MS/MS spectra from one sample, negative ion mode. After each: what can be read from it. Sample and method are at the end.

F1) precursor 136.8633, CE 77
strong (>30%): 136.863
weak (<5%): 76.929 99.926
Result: Likely inorganic or metal-containing ion. This scan alone may not settle the call. The spectrum may be mixed. tR 6.9 min.

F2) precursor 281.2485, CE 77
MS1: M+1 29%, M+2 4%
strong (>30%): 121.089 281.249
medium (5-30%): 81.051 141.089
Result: Ion C18H33O2-, likely [M-H]- of C18H34O2; structure open. tR 6.9 min.

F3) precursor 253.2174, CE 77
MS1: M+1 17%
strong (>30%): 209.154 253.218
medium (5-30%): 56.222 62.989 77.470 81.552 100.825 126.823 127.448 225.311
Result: The ion is C16H29O2-. This scan alone may not settle the call. tR 6.8 min.

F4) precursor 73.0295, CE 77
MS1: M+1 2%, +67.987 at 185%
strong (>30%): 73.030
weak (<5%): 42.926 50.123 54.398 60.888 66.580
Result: The ion is C3H5O2-. This scan alone may not settle the call. tR 6.9 min.

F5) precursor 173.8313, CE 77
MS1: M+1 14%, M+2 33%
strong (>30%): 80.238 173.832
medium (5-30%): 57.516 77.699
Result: Likely inorganic or metal-containing ion. This scan alone may not settle the call. tR 6.8 min.

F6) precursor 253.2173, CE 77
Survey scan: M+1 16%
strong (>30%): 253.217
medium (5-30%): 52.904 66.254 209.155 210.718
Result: The ion is C16H29O2-. This scan alone may not settle the call. tR 6.9 min.

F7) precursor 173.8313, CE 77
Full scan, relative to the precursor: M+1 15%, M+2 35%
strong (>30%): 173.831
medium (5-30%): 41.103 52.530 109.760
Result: Likely inorganic or metal-containing ion. This scan alone may not settle the call. tR 6.9 min.

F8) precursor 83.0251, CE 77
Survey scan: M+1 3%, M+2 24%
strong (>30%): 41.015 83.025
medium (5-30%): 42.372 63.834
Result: The ion is C3H3N2O-. This scan alone may not settle the call. tR 6.8 min.

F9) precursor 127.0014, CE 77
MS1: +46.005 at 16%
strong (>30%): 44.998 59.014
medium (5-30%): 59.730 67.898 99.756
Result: Reads as salt cluster ion (C3H4O4Na-). This scan alone may not settle the call. tR 6.9 min.

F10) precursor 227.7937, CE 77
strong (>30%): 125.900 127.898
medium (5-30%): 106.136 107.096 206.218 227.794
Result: Likely inorganic or metal-containing ion. tR 6.9 min.

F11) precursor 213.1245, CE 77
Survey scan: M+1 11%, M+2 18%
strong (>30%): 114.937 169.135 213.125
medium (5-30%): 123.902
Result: Ion formula probably C10H17N2O3-. This scan alone may not settle the call. tR 6.8 min.

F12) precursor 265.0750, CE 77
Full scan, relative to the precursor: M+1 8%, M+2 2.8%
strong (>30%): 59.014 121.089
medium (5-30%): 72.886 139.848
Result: Ion C10H17O6S-, likely [M-H]- of C10H18O6S; structure open. This scan alone may not settle the call. tR 7.0 min.
Peak assignments: 59.014 C2H3O2-

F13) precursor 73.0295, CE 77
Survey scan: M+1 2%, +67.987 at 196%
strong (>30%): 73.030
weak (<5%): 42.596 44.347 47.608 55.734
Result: The ion is C3H5O2-. This scan alone may not settle the call. tR 6.8 min.

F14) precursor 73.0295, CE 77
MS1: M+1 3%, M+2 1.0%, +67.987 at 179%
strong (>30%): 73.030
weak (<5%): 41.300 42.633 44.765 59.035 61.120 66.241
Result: The ion is C3H5O2-. This scan alone may not settle the call. tR 6.9 min.

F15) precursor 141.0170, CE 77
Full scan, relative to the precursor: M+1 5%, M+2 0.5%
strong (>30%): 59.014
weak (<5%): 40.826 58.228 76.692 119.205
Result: Ion formula probably C4H6NaO4-. Another ion of the same compound would help confirm this. tR 6.9 min.
Peak assignments: 59.014 C2H3O2- (C2H3NaO2 lost)

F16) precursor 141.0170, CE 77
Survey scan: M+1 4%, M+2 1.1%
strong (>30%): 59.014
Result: Ion formula probably C4H6NaO4-. Another ion of the same compound would help confirm this. tR 6.8 min.
Peak assignments: 59.014 C2H3O2- (C2H3NaO2 lost)

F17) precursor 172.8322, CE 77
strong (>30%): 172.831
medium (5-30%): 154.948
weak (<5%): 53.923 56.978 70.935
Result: Likely inorganic or metal-containing ion. tR 6.9 min.

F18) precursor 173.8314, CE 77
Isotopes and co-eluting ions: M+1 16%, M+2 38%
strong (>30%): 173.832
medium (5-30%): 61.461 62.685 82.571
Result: Likely inorganic or metal-containing ion. This scan alone may not settle the call. tR 6.9 min.

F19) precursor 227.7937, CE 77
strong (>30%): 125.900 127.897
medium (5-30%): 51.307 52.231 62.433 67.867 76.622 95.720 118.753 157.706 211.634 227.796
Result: Likely inorganic or metal-containing ion. This scan alone may not settle the call. tR 6.8 min.

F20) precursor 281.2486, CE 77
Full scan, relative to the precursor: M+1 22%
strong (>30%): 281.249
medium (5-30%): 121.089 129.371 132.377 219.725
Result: The ion is C18H33O2-. This scan alone may not settle the call. tR 6.8 min.

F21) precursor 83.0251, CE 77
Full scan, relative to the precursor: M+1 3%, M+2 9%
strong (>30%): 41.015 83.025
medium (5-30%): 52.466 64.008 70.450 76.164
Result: The ion is C3H3N2O-. tR 6.9 min.
Peak assignments: 64.008 C3N2-•; 83.025 C3H3N2O- (precursor)

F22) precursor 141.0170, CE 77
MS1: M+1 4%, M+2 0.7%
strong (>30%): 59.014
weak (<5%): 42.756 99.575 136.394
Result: Ion formula probably C4H6NaO4-. Another ion of the same compound would help confirm this. tR 7.0 min.
Peak assignments: 59.014 C2H3O2- (C2H3NaO2 lost)

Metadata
MS platform: Thermo Orbitrap Exploris 240
Preparation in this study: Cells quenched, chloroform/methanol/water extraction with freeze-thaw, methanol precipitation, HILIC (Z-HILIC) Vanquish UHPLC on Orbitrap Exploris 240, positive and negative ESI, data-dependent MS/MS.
Run type: pooled QC
Run details: material: Bacterial cells
Title: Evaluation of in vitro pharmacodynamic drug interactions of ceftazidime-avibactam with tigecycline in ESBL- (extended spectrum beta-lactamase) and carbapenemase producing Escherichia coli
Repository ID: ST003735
